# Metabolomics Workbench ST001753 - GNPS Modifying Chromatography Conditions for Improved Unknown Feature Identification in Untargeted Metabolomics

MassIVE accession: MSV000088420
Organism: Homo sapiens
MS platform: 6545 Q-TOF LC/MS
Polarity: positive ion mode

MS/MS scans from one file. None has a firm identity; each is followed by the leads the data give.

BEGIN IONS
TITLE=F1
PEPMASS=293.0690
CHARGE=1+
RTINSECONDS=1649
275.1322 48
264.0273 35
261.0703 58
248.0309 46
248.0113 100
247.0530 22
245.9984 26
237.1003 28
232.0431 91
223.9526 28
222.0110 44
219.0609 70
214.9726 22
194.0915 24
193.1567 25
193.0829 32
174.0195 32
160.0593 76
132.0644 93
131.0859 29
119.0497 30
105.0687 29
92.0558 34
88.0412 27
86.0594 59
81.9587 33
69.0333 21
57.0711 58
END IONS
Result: Losses from the precursor: C2H7N to 248.0113. Fragments with one fitting formula: 131.0859 C10H11+, 86.0594 C4H8NO+, 69.0333 C4H5O+.

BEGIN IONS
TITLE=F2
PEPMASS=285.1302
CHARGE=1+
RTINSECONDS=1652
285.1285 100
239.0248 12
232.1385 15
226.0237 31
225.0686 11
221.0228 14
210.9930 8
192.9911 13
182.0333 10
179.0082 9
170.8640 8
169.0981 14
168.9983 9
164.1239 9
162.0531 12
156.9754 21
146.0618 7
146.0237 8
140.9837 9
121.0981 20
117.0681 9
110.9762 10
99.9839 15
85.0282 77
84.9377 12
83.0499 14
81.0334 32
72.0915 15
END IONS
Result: Fragments with one fitting formula: 85.0282 C4H5O2+, 81.0334 C5H5O+.

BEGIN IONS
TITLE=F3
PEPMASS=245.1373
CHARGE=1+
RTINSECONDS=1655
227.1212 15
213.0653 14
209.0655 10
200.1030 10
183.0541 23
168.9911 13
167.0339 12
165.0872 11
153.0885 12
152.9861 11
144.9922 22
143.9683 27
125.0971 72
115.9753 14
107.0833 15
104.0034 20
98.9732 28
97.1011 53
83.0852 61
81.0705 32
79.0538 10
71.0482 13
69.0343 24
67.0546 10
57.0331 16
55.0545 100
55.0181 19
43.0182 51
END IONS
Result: Ion formula probably C12H21O5+.
Peak formulas, by exact mass: 97.1011: C7H13+ | 83.0852: C6H11+ | 81.0705: C6H9+ | 79.0538: C6H7+ | 71.0482: C4H7O+ | 69.0343: C4H5O+ | 67.0546: C5H7+ | 57.0331: C3H5O+ | 55.0545: C4H7+ | 55.0181: C3H3O+ | 43.0182: C2H3O+

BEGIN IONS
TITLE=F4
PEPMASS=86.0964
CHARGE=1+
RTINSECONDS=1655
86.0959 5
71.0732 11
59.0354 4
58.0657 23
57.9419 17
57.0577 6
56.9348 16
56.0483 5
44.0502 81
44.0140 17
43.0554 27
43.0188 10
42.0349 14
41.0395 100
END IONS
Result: Ion formula probably C5H12N+. The call may need more than this one scan.
Peak formulas, by exact mass: 86.0959: C5H12N+ (precursor) | 58.0657: C3H8N+ loss of C2H4 | 44.0502: C2H6N+ loss of C3H6 | 41.0395: C3H5+ loss of C2H7N
Structure candidates for C5H11N [M+H]+, most likely first: 1-propylaziridine, CCCN1CC1, p=4% | 3-methylbutan-1-imine, CC(C)CC=N, p=3% | pentan-2-imine, CCCC(C)=N, p=3% | other, p=90%

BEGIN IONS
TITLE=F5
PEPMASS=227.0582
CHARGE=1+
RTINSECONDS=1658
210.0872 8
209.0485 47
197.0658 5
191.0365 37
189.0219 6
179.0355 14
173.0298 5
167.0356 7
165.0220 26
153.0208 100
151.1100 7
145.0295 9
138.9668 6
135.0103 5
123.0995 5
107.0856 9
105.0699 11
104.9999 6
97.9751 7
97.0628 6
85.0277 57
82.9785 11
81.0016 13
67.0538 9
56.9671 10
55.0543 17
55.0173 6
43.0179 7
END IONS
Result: Ion formula probably C10H12ClN2O2+.
Peak formulas, by exact mass: 191.0365: C10H8ClN2+ loss of 2 H2O | 165.0220: C8H6ClN2+ loss of C2H6O2 | 153.0208: C7H6ClN2+ loss of C3H6O2 | 107.0856: C8H11+ | 105.0699: C8H9+ | 85.0277: C4H5O2+ | 67.0538: C5H7+ | 55.0543: C4H7+ | 55.0173: C3H3O+ | 43.0179: C2H3O+

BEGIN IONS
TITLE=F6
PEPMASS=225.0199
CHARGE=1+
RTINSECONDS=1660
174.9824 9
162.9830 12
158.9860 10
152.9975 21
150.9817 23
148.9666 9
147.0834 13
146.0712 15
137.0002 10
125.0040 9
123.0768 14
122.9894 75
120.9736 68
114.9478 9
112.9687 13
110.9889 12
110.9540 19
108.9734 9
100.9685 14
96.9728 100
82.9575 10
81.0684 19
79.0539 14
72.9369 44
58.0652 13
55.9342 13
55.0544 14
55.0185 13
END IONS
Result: Fragments with one fitting formula: 79.0539 C6H7+, 55.0544 C4H7+.

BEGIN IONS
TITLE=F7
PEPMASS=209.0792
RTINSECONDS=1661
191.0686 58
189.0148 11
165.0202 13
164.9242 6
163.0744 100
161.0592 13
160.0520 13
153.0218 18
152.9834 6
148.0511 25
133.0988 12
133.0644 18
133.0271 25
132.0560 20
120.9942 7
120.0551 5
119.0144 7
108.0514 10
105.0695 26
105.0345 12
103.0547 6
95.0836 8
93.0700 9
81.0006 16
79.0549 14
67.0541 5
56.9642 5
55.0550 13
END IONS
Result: Losses from the precursor: H2O to 191.0686, CH2O2 to 163.0744. Fragments with one fitting formula: 120.0551 C6H6N3+, 105.0695 C8H9+, 93.0700 C7H9+.

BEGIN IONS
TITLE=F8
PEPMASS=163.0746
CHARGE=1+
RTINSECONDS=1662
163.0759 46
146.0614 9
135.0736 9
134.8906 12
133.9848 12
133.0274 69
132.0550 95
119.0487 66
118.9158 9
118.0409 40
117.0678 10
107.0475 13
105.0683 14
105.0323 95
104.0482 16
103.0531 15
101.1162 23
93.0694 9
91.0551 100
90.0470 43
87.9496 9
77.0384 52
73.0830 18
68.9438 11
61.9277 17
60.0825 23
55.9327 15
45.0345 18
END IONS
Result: Ion formula probably C10H11O2+. A better scan would help confirm this.

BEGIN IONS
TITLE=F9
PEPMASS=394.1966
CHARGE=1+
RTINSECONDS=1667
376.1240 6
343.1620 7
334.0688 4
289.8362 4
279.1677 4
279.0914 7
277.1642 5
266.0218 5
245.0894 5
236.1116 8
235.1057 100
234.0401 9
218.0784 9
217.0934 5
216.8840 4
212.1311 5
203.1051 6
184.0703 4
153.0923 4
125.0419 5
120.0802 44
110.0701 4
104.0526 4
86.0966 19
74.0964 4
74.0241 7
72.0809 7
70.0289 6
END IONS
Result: Likely formula C19H27N3O6 ([M+H]+, ion C19H28N3O6+).

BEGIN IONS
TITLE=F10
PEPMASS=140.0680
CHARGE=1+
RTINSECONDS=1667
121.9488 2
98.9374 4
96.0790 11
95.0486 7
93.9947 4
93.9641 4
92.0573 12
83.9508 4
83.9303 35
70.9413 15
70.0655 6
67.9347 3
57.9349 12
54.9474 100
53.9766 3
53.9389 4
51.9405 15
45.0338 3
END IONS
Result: Losses from the precursor: CO2 to 96.0790. Fragments with one fitting formula: 70.0655 C4H8N+.

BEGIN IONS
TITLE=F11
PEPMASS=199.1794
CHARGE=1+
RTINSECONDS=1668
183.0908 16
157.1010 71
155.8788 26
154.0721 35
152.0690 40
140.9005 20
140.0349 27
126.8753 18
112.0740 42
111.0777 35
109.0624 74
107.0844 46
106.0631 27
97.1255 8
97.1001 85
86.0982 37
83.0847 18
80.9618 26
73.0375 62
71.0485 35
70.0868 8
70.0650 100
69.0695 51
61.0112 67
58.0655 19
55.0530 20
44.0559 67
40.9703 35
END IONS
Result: Fragments with one fitting formula: 83.0847 C6H11+, 70.0650 C4H8N+, 69.0695 C5H9+, 58.0655 C3H8N+. Often a marker: 70.0650 (proline immonium); isomers are possible.

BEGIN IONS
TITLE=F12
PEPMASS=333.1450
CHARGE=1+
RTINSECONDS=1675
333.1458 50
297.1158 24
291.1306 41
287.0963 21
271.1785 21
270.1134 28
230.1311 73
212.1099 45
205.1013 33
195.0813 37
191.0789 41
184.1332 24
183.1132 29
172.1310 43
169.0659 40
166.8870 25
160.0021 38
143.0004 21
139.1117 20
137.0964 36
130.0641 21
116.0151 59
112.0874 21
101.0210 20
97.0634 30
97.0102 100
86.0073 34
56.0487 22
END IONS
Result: Fragments with one fitting formula: 139.1117 C9H15O+, 137.0964 C9H13O+, 56.0487 C3H6N+.

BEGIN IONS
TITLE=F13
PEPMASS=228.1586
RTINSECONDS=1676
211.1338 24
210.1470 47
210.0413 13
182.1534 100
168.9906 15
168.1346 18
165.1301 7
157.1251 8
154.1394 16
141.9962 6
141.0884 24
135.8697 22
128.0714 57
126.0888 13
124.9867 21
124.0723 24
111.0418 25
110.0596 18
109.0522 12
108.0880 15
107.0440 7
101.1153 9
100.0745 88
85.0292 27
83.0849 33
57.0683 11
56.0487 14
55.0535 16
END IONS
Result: Likely formula C12H21NO3 ([M+H]+, ion C12H22NO3+).

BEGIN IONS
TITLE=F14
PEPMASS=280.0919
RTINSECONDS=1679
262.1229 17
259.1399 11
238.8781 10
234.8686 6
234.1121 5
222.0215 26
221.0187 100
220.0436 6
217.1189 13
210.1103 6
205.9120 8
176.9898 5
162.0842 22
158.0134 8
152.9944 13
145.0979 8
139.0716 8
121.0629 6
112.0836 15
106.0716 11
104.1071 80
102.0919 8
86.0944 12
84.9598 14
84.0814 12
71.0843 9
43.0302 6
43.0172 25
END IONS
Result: Tentatively Glycero-3-phosphocholine, C[N+](C)(C)CCOP(=O)([O-])OCC(O)CO (C8H20NO6P, [M+Na]+). Class: Glycerophospholipids.
Peak formulas, by exact mass: 221.0187: C5H11NaO6P+ loss of C3H9N | 104.1071: C5H14NO+ | 102.0919: C5H12NO+ | 84.0814: C5H10N+ | 43.0172: C2H3O+
Structure candidates for C8H20NO6P [M+Na]+, most likely first: Glycero-3-phosphocholine, C[N+](C)(C)CCOP(=O)([O-])OCC(O)CO, p=58% | beta-glycerylphosphocholine, C[N+](C)(C)CCOP(=O)([O-])OC(CO)CO, p=7% | other, p=35%

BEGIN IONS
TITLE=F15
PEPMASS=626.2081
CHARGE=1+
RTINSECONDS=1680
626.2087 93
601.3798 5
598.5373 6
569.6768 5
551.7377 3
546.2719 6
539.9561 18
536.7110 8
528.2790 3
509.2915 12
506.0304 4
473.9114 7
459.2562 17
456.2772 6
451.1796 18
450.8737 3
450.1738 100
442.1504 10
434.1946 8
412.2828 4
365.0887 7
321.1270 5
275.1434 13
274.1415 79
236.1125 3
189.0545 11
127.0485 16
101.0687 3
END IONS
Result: Ion formula probably C28H36NO15+. Class: Amaryllidaceae alkaloids.
Peak formulas, by exact mass: 626.2087: C28H36NO15+ (precursor) | 450.1738: C22H28NO9+ | 442.1504: C23H24NO8+ | 434.1946: C26H28NO5+ | 321.1270: C24H17O+ | 189.0545: C11H9O3+

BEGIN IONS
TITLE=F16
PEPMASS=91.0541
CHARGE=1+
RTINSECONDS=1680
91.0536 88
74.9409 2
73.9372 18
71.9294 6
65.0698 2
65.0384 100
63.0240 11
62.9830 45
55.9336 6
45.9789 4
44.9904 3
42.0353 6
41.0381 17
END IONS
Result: Ion formula probably C7H7+. The call may need more than this one scan.
Peak formulas, by exact mass: 91.0536: C7H7+ (precursor) | 65.0384: C5H5+ loss of C2H2 | 41.0381: C3H5+ loss of C4H2

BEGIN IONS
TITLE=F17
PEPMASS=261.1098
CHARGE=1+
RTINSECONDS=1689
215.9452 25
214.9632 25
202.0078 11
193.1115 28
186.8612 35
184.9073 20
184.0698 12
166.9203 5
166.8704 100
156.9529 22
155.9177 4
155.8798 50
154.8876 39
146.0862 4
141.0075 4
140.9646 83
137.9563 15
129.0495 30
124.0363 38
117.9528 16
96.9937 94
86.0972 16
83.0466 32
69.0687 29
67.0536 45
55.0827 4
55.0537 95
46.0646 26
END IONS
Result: Fragments with one fitting formula: 67.0536 C5H7+, 55.0537 C4H7+, 46.0646 C2H8N+.

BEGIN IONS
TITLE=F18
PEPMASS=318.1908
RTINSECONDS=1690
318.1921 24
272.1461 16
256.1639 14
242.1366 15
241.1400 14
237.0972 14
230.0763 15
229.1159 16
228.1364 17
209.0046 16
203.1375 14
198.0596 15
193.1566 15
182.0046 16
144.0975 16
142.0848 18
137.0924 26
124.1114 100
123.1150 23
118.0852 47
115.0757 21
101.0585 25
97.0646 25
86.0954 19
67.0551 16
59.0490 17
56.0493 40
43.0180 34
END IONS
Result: Fragments with one fitting formula: 124.1114 C8H14N+, 115.0757 C6H11O2+, 97.0646 C6H9O+, 59.0490 C3H7O+, 56.0493 C3H6N+, 43.0180 C2H3O+.

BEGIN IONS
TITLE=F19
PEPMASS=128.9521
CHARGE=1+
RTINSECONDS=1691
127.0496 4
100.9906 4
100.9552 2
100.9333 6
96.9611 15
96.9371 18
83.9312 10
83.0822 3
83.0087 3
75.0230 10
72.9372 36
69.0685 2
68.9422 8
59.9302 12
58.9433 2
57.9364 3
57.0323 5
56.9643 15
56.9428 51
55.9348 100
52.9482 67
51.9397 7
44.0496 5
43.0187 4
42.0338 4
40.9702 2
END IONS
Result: Reads as inorganic or metal-containing ion.
